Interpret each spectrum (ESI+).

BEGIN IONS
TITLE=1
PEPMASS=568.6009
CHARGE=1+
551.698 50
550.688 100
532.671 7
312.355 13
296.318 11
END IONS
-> Reads as inorganic or metal-containing ion. Retention 57.1 min.

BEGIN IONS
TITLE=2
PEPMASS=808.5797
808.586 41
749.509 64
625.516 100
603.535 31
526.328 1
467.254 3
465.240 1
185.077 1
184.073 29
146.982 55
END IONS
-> Ion formula probably C44H84NNaO8P+. Retention 57.1 min.
Fragment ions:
808.586 C44H84NNaO8P+ (precursor)
749.509 C41H75NaO8P+ loss of C3H9N
603.535 C39H71O4+
146.982 C2H5NaO4P+

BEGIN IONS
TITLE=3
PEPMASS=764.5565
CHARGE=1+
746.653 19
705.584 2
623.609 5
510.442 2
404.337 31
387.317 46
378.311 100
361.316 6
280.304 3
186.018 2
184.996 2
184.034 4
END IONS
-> Composition C44H79NO7P+; not identified further. A better scan would help confirm this. Retention 57.2 min.
Fragment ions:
378.311 C24H42O3+•

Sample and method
Source: Homo sapiens
Mass spectrometer: LTQ Orbitrap Velos
Time: 18 hours
Material: Calu-3 2B4 cells
Method: lipidomics, positive mode
Treatment: MERS-CoV delta35 mutant infection
Dataset: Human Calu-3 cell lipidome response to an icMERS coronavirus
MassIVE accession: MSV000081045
